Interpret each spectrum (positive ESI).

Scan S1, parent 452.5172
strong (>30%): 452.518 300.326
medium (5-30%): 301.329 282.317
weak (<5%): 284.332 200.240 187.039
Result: Best ion formula, uncertain: C31H66N+. Eluted at 9.0 min.

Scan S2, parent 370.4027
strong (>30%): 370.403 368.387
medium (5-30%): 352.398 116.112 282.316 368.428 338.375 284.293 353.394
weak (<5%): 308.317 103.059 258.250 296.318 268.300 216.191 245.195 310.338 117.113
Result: Best ion formula, uncertain: C24H52NO+. This scan alone may not settle the call. Eluted at 9.0 min.

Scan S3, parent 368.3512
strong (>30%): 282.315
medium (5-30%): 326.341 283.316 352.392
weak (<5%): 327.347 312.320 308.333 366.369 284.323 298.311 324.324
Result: Composition C23H46NO2+; not identified further. This scan alone may not settle the call. Eluted at 9.1 min.
Fragment ions: 326.341 C21H44NO+ (loss of C2H2O) | 282.315 C19H40N+ (loss of C4H6O2)

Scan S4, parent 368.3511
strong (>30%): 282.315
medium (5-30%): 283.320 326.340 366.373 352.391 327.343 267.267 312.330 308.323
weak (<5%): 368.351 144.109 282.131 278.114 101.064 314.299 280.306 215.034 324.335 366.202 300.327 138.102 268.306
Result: Composition C23H46NO2+; not identified further. This scan alone may not settle the call. Eluted at 9.1 min.
Fragment ions: 368.351 C23H46NO2+ precursor | 282.315 C19H40N+ (loss of C4H6O2)

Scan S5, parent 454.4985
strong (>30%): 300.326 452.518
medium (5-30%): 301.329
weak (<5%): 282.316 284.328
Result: Best ion formula, uncertain: C30H64NO+. Eluted at 9.1 min.
Fragment ions: 300.326 C19H42NO+ (loss of C11H22) | 282.316 C19H40N+ (loss of C11H24O)

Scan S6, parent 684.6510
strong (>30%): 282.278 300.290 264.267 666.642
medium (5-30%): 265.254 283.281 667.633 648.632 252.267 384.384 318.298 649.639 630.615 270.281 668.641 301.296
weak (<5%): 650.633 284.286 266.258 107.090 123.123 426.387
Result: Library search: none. Formula: undetermined. Precursor loses H2O to 666.642, 2 H2O to 648.632. Eluted at 9.1 min.

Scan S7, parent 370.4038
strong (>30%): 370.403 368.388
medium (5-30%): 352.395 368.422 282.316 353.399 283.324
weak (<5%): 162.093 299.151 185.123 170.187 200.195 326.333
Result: Best ion formula, uncertain: C24H52NO+. This scan alone may not settle the call. Eluted at 9.2 min.

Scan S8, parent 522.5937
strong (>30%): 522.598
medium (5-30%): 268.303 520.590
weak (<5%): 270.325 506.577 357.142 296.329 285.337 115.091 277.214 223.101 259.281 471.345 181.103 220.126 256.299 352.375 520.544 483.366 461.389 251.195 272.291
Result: Best ion formula, uncertain: C36H76N+. This scan alone may not settle the call. Eluted at 9.3 min.

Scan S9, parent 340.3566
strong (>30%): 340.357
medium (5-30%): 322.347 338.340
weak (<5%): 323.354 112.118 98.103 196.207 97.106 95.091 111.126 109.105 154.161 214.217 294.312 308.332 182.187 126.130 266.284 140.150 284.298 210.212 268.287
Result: C22H46NO+; most likely C22H45NO as [M+H]+. No structure assigned. Eluted at 9.4 min.
Fragment ions: 340.357 C22H46NO+ precursor | 322.347 C22H44N+ (loss of H2O) | 308.332 C21H42N+ (loss of CH4O) | 284.298 C18H38NO+ (loss of C4H8) | 266.284 C18H36N+ (loss of C4H10O) | 214.217 C13H28NO+ (loss of C9H18) | 196.207 C13H26N+ (loss of C9H20O)
Possible structures for C22H45NO [M+H]+ (probability): 2-[[(Z)-icos-11-enyl]amino]ethanol, CCCCCCCCC=CCCCCCCCCCCNCCO: 0.28 | 3-(nonadec-1-enylamino)propan-1-ol, CCCCCCCCCCCCCCCCCC=CNCCCO: 0.06 | CCCCCCCCCCCCCCCCC1CCC(O)C(C)N1 (in silico): 0.03 | none of these: 0.63

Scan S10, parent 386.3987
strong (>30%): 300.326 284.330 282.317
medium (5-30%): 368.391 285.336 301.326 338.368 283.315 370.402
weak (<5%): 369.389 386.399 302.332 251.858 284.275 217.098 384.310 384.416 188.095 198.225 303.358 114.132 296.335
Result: Best ion formula, uncertain: C24H52NO2+. Another ion of the same compound would help confirm this. Eluted at 9.4 min.
Fragment ions: 386.399 C24H52NO2+ precursor | 368.391 C24H50NO+ (loss of H2O) | 300.326 C19H42NO+ (loss of C5H10O) | 282.317 C19H40N+ (loss of C5H12O2)

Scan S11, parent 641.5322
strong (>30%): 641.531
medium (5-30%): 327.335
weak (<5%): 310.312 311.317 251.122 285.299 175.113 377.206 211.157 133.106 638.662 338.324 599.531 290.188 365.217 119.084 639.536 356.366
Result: Best ion formula, uncertain: C36H74NaO7+. Another ion of the same compound would help confirm this. Eluted at 9.4 min.

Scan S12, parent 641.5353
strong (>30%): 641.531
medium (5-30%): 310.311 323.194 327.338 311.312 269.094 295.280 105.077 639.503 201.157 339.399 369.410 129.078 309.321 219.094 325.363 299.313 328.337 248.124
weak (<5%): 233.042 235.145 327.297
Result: Best ion formula, uncertain: C36H74NaO7+. Another ion of the same compound would help confirm this. Eluted at 9.5 min.

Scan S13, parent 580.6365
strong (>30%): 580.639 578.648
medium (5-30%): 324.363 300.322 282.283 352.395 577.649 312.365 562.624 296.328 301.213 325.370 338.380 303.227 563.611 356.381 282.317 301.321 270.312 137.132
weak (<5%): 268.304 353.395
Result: Best ion formula, uncertain: C39H82NO+. This scan alone may not settle the call. Eluted at 9.5 min.

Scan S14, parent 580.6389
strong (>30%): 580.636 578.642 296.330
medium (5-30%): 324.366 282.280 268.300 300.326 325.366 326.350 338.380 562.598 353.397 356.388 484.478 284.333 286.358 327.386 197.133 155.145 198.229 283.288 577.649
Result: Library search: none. Formula: undetermined. Eluted at 9.5 min.

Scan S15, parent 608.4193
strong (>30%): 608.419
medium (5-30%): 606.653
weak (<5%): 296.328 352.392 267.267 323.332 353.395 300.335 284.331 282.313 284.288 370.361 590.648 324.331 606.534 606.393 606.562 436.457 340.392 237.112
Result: Best ion formula, uncertain: C36H60NNaO3P+. Another ion of the same compound would help confirm this. Eluted at 9.7 min.

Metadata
Instrument: impact
Run type: blank
Dataset: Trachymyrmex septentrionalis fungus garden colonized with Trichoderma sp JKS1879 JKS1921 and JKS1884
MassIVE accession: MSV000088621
